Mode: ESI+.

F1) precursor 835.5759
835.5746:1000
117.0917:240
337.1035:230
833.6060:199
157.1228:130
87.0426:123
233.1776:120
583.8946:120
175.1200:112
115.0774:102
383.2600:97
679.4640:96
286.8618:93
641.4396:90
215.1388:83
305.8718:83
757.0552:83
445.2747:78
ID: Small ions: 157.1228 C9H17O2+, 117.0917 C6H13O2+. Eluted at 577 s.

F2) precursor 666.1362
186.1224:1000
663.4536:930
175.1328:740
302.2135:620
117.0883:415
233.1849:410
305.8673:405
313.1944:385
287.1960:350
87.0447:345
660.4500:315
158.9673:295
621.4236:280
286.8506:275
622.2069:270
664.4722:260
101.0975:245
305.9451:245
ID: Ion formula probably C21H30N7O14P2+. This scan alone may not settle the call. Eluted at 594 s.

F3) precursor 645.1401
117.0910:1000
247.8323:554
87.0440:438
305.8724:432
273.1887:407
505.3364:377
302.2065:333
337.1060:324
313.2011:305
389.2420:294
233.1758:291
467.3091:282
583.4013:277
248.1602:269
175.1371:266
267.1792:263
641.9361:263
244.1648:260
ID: Small ions: 87.0440 C4H7O2+. Eluted at 587 s.

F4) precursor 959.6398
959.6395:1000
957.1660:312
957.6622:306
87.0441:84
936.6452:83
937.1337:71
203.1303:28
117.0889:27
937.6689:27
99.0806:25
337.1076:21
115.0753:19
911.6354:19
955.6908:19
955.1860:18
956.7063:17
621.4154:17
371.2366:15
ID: Small ions: 99.0806 C6H11O+, 87.0441 C4H7O2+. Eluted at 591 s.

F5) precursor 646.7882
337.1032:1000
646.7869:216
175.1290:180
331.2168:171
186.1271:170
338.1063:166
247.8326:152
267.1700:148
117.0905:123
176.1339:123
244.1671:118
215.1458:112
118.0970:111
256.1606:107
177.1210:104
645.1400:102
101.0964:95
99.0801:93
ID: Small ions: 118.0970 C4H12N3O+, 101.0964 C6H13O+. Eluted at 581 s.

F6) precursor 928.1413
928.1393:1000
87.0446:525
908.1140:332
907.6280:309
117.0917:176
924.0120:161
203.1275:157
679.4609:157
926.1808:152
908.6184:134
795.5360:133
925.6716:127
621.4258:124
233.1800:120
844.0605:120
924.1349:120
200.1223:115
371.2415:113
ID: Small ions: 117.0917 C6H13O2+, 87.0446 C4H7O2+. Eluted at 578 s.

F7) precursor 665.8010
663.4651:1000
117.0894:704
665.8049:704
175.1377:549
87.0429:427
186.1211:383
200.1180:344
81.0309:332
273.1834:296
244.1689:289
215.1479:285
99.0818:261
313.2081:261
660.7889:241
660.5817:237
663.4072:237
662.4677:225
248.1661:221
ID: Likely inorganic or metal-containing ion. This scan alone may not settle the call. (p = 0.71). Eluted at 593 s.

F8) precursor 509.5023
254.2485:1000 = C16H32NO+
282.2795:965 = C18H36NO+
509.5005:740 = precursor
299.3108:349
255.2521:267
253.2632:173 = C16H33N2+
283.2838:160
271.2765:125
309.3222:92
243.2512:83
142.9392:76
507.3276:63
506.3326:62
226.2223:57
227.2216:57
462.9881:57
279.8217:54
122.9217:52
ID: [M+H]+ of C32H64N2O2; a weak lead is N-[2-(tetradecanoylamino)ethyl]hexadecanamide, CCCCCCCCCCCCCCCC(=O)NCCNC(=O)CCCCCCCCCCCCC or something close to it. This scan alone may not settle the call. (p = 0.57). Eluted at 580 s.
Possible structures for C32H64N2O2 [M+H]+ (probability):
N-[2-(tetradecanoylamino)ethyl]hexadecanamide, CCCCCCCCCCCCCCCC(=O)NCCNC(=O)CCCCCCCCCCCCC, p=57%
not listed, p=43%

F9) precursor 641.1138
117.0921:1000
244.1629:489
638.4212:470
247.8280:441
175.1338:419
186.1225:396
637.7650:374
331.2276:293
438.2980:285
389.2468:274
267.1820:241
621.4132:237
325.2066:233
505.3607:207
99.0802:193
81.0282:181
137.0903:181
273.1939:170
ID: Ion formula probably C30H25O16+. This scan alone may not settle the call. Much of the strong signal is not assigned to this ion. Eluted at 582 s.

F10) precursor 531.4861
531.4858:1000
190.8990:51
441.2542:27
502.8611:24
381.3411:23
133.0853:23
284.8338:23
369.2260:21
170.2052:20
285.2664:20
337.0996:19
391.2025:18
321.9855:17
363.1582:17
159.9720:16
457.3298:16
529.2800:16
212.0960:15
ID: Ion formula probably C32H64N2NaO2+. This ion alone may not settle the call. Eluted at 580 s.

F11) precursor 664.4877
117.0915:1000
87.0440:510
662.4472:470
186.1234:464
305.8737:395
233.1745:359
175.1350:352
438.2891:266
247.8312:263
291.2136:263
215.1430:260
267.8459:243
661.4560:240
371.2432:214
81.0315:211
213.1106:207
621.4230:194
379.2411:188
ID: Small ions: 117.0915 C6H13O2+, 87.0440 C4H7O2+. Eluted at 596 s.

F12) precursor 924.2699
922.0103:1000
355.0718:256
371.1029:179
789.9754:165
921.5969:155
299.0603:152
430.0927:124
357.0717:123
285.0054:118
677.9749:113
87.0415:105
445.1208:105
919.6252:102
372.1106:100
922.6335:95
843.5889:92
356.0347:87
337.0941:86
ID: Likely siloxane background ion. This scan alone may not settle the call. (p = 0.93). Eluted at 594 s.

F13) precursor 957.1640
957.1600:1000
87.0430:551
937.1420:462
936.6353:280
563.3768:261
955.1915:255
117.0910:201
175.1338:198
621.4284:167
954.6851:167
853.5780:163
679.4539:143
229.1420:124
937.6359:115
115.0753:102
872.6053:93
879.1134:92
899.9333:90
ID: Neutral losses: C6H6 to 879.1134. Small ions: 117.0910 C6H13O2+. Eluted at 588 s.

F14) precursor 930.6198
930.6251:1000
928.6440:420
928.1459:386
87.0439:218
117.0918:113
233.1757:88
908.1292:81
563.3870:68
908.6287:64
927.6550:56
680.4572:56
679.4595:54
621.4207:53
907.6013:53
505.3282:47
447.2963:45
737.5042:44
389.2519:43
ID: Small ions: 117.0918 C6H13O2+, 87.0439 C4H7O2+. Eluted at 577 s.

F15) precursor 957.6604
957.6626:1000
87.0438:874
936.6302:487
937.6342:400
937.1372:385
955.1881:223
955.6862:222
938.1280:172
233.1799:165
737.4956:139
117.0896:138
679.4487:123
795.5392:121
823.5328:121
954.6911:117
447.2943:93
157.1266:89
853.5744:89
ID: Small ions: 87.0438 C4H7O2+. Eluted at 589 s.

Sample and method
Sample origin: Homo sapiens
MS platform: maXis
Study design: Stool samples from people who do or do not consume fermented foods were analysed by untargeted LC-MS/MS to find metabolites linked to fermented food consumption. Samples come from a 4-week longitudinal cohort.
Material: feces
Data set: Danone fermentation study
